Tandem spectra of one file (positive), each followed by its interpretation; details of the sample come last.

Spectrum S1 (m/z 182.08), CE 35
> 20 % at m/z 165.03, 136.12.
Best ion formula, uncertain: C9H12NO3+. A better scan would help confirm this. Observed at 700 s.

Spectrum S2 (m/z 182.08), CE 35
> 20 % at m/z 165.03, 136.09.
Best ion formula, uncertain: C9H12NO3+. A better scan would help confirm this. Observed at 696 s.

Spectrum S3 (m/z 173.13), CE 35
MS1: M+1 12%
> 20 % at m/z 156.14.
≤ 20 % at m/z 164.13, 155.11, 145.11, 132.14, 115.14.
Best ion formula, uncertain: C8H17N2O2+. A better scan would help confirm this. Observed at 689 s.

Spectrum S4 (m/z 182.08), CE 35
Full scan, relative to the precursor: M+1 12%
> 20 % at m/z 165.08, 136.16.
Composition C9H12NO3+; not identified further. A better scan would help confirm this. Observed at 688 s.

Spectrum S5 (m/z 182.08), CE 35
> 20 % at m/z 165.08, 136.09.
Best ion formula, uncertain: C9H12NO3+. A better scan would help confirm this. Observed at 695 s.

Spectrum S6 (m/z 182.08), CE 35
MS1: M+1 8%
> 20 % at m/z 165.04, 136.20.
Composition C9H12NO3+; not identified further. A better scan would help confirm this. Observed at 676 s.

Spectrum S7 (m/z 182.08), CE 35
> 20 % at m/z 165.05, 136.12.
Composition C9H12NO3+; not identified further. Observed at 690 s.

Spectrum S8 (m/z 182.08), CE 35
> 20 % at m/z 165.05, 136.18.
Best ion formula, uncertain: C9H12NO3+. Observed at 693 s.

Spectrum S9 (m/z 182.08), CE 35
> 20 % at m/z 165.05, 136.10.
Composition C9H12NO3+; not identified further. A better scan would help confirm this. Observed at 686 s.

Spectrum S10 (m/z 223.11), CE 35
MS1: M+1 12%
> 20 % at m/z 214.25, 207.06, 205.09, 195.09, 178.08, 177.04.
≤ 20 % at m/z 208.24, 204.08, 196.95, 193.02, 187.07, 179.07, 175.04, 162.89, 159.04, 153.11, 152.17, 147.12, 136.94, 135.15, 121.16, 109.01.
Best ion formula, uncertain: C11H15N2O3+. Another ion of the same compound would help confirm this. Observed at 688 s.

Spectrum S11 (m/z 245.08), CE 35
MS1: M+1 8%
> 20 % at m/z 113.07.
Composition C9H13N2O6+; not identified further. A better scan would help confirm this. Observed at 705 s.

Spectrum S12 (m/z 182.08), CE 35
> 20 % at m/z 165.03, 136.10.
Composition C9H12NO3+; not identified further. A better scan would help confirm this. Observed at 691 s.

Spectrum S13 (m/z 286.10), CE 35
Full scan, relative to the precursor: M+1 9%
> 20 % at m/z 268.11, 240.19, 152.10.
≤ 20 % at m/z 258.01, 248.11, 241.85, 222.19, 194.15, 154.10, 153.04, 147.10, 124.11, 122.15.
Best ion formula, uncertain: C11H16N3O6+. Another ion of the same compound would help confirm this. Observed at 707 s.

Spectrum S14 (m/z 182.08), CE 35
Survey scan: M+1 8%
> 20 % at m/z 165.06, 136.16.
Composition C9H12NO3+; not identified further. A better scan would help confirm this. Observed at 680 s.

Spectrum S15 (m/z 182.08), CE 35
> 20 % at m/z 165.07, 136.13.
Best ion formula, uncertain: C9H12NO3+. Observed at 682 s.

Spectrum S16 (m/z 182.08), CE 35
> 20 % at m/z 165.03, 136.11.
Best ion formula, uncertain: C9H12NO3+. Observed at 702 s.

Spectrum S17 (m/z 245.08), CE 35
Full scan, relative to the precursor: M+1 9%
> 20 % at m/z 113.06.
Composition C9H13N2O6+; not identified further. A better scan would help confirm this. Observed at 703 s.

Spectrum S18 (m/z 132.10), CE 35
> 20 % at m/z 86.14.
Best ion formula, uncertain: C6H14NO2+. A better scan would help confirm this. Observed at 712 s.

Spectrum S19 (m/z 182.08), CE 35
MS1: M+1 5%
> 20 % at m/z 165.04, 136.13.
Composition C9H12NO3+; not identified further. A better scan would help confirm this. Observed at 684 s.

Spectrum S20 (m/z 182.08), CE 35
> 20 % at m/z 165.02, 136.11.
Composition C9H12NO3+; not identified further. A better scan would help confirm this. Observed at 698 s.

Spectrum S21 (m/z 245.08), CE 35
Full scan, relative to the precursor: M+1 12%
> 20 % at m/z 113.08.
Composition C9H13N2O6+; not identified further. A better scan would help confirm this. Observed at 701 s.

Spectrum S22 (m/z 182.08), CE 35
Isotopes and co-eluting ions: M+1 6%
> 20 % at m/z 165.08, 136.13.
Composition C9H12NO3+; not identified further. A better scan would help confirm this. Observed at 678 s.

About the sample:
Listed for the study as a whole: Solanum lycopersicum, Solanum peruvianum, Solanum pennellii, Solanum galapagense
Mass spectrometer: LTQ-FT (Thermo Fisher Scientific)
Sample: tissue: fruit; organism: Solanum lycopersicum; cultivar: Micro-Tom
Data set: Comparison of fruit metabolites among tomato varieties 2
